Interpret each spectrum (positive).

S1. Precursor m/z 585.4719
121.1009	12	C9H13+
123.1153	16
125.0973	6
135.1154	11
137.1333	6	C10H17+
147.1161	12	C11H15+
149.1342	5
161.1328	5	C12H17+
183.1388	7	C11H19O2+
215.1783	6
253.2160	13	C16H29O2+
261.2222	19	C18H29O+
262.2217	7
271.2296	6
279.1801	6	C13H27O6+
279.2325	100	C18H31O2+
280.2345	14
297.2426	59	C18H33O3+
298.2548	9
299.2470	7
315.2525	45	C18H35O4+
316.2496	5
360.2428	6
531.4304	6
541.3151	13
559.3300	39
560.3315	26
561.3409	28
566.3874	9
567.3790	7
567.4606	88	C34H63O6+ (H2O lost)
568.4668	24
577.3362	11
579.3598	6
580.4002	5
585.4743	19	precursor
Call: Best ion formula, uncertain: C34H65O7+. tR 8.7 min.

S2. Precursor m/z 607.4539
81.0698	1	C6H9+
121.0984	1
137.0981	1
151.1481	1	C11H19+
159.0915	1
165.0900	4
183.0735	1
189.1752	1
278.0933	1
286.2664	1
291.2103	1	C22H27+
294.2131	1
300.2605	1
337.2341	10	C18H34NaO4+
338.2361	2
361.2355	1	C20H34NaO4+
375.7362	1
379.2245	1
429.3745	1
526.2711	1
531.2232	1
538.8182	1
549.2756	1
560.4323	1
604.3546	1
605.4193	1
607.4537	100	precursor
Call: Best ion formula, uncertain: C34H64NaO7+. Estimated probability 0.79. tR 8.8 min.

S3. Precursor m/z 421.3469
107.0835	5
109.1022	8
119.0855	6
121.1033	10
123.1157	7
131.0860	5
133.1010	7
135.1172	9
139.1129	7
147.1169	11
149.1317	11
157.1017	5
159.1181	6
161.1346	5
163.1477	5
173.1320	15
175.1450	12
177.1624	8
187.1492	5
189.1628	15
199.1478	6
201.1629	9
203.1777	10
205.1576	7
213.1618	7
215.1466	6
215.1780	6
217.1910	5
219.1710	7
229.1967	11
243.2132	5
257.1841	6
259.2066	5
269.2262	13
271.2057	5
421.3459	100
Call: Composition C30H45O+; not identified further. A better scan would help confirm this. tR 8.8 min.

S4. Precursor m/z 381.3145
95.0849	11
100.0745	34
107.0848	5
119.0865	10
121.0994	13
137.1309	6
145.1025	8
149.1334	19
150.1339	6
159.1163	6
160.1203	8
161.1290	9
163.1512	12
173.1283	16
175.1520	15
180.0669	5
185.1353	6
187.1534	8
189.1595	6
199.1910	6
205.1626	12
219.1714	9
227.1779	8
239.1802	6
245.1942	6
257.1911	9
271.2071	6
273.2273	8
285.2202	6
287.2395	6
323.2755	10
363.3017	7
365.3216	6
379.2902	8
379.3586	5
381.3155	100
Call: Best ion formula, uncertain: C27H41O+. A better scan would help confirm this. tR 8.8 min.

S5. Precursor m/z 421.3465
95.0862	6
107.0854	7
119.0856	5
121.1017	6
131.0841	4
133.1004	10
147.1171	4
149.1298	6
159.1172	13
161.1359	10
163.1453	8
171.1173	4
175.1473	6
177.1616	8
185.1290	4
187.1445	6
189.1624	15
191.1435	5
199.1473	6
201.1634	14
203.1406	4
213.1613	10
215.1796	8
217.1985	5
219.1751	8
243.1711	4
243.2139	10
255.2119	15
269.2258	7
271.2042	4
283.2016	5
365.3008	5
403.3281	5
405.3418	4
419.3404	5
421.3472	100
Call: Composition C30H45O+; not identified further. A better scan would help confirm this. tR 8.8 min.

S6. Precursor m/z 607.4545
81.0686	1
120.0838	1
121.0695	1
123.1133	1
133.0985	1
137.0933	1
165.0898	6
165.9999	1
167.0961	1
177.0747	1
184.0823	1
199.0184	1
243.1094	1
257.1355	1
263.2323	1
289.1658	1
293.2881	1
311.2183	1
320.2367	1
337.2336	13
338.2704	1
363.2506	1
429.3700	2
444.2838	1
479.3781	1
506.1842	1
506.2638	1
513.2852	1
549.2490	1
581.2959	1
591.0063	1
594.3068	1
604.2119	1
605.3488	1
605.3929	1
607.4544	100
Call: Best ion formula, uncertain: C34H64NaO7+. tR 8.8 min.

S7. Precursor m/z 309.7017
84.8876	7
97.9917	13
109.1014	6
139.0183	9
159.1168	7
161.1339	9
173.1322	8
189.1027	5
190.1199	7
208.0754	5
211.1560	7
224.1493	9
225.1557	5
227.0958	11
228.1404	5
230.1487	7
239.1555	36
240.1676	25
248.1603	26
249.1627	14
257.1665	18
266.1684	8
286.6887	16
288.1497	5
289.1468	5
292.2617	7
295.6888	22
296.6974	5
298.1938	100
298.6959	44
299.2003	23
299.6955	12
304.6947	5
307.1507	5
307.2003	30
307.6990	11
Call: Small ions: 109.1014 C8H13+. No formula scored well. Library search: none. tR 8.8 min.

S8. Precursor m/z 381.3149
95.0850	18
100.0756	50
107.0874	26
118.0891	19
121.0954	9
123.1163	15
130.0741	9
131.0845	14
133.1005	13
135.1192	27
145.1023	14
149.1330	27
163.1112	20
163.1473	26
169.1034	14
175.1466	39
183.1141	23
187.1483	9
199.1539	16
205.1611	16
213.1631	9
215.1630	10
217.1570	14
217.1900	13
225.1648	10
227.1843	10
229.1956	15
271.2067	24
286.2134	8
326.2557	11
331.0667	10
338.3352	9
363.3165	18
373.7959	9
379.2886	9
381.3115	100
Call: Small ions: 149.1330 C11H17+, 123.1163 C9H15+, 100.0756 C5H10NO+, 95.0850 C7H11+. No formula scored well. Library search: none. tR 8.8 min.

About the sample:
Organism: Mus musculus
MS platform: maXis
Preparation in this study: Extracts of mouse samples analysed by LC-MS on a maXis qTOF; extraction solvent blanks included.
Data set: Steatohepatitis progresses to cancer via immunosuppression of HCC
